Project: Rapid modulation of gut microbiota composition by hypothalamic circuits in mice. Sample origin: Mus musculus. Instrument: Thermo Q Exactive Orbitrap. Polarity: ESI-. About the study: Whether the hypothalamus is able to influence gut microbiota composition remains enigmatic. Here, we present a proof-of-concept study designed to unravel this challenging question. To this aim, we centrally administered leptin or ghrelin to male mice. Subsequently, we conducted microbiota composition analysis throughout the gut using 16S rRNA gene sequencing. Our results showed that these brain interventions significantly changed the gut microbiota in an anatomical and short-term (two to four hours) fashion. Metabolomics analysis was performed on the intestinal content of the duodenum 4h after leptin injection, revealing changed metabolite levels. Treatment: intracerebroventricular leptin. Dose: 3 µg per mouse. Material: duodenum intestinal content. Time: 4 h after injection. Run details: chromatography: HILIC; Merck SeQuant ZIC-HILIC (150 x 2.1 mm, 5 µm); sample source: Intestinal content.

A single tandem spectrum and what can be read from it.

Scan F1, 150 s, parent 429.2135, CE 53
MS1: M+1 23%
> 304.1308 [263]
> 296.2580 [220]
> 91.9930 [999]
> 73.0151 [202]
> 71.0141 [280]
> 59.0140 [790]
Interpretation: Tentative composition C21H33O9-. A better scan would help confirm this. Some main peaks are unassigned, so the spectrum may be mixed.
